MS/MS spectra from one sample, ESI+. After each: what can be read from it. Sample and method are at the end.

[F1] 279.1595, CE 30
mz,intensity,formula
80.948,4,
149.024,100,C8H5O3+
Annotation: [M+H]+ of C16H22O4; a weak lead is Dibutyl phthalate, CCCCOC(=O)c1ccccc1C(=O)OCCCC or something close to it. Likely class: Benzene and substituted derivatives. Estimated probability 0.56. It comes off at 61 s.
Ranked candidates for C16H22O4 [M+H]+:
  Dibutyl phthalate, CCCCOC(=O)c1ccccc1C(=O)OCCCC 0.41
  Octyl hydrogen phthalate, CCCCCCCCOC(=O)c1ccccc1C(=O)O 0.04
  Diisobutyl phthalate, CC(C)COC(=O)c1ccccc1C(=O)OCC(C)C 0.04
  something else 0.51

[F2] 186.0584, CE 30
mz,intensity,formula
93.057,1,C6H7N+•
106.065,6,C7H8N+ loss of CH4O2S
168.048,2,C8H10NOS+ loss of H2O
186.058,100,C8H12NO2S+ precursor
Annotation: Ion formula probably C8H12NO2S+. The call may need more than this one scan. Estimated probability 0.73. It comes off at 62 s.

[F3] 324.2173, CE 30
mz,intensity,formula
149.024,100,C8H5O3+
194.201,3,
205.086,13,
216.033,10,
239.106,4,
240.113,7,
Annotation: Ion C18H30NO4+, likely [M+NH4]+ of C18H26O4; structure open. Estimated probability 0.82. It comes off at 63 s.
Ranked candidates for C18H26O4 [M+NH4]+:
  1-O-butyl 2-O-hexyl benzene-1,2-dicarboxylate, CCCCCCOC(=O)c1ccccc1C(=O)OCCCC 0.10
  something else 0.90

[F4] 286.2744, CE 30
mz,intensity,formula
81.070,4,C6H9+
238.253,11,C16H32N+ loss of CH4O2
250.253,7,C17H32N+ loss of 2 H2O
268.264,100,C17H34NO+ loss of H2O
Annotation: Ion C17H36NO2+, likely [M+H]+ of C17H35NO2; structure open. Estimated probability 0.99. It comes off at 63 s.

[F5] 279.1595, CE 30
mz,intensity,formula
80.948,5,
149.024,100,C8H5O3+
Annotation: [M+H]+ of C16H22O4; a weak lead is Dibutyl phthalate, CCCCOC(=O)c1ccccc1C(=O)OCCCC or something close to it. Likely class: Benzene and substituted derivatives. Estimated probability 0.52. It comes off at 64 s.
Ranked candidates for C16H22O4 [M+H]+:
  Dibutyl phthalate, CCCCOC(=O)c1ccccc1C(=O)OCCCC 0.47
  Diisobutyl phthalate, CC(C)COC(=O)c1ccccc1C(=O)OCC(C)C 0.05
  Octyl hydrogen phthalate, CCCCCCCCOC(=O)c1ccccc1C(=O)O 0.04
  Butyl isobutyl phthalate, CCCCOC(=O)c1ccccc1C(=O)OCC(C)C 0.03
  something else 0.41

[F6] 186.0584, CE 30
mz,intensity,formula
93.057,1,C6H7N+•
106.065,6,C7H8N+ loss of CH4O2S
168.048,2,C8H10NOS+ loss of H2O
186.058,100,C8H12NO2S+ precursor
Annotation: Ion formula probably C8H12NO2S+. The call may need more than this one scan. Estimated probability 0.73. It comes off at 64 s.

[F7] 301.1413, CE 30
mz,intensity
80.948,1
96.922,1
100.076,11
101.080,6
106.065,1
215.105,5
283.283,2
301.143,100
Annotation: Ion formula probably C16H22NaO4+. A better scan would help confirm this. It comes off at 66 s.

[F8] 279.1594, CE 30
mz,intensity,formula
80.948,5,
149.024,100,C8H5O3+
Annotation: [M+H]+ of C16H22O4; a weak lead is Dibutyl phthalate, CCCCOC(=O)c1ccccc1C(=O)OCCCC or something close to it. Likely class: Benzene and substituted derivatives. Estimated probability 0.52. It comes off at 66 s.
Ranked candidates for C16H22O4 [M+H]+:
  Dibutyl phthalate, CCCCOC(=O)c1ccccc1C(=O)OCCCC 0.47
  something else 0.53

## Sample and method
Organism or sample type: Arabidopsis thaliana
Acquired on: Thermo Q Exactive HF hybrid Orbitrap
Method: lipidomics, CSH C18, positive mode
Material: plant tissue
Project: Arabidopsis Nit1 knockout metabolomics
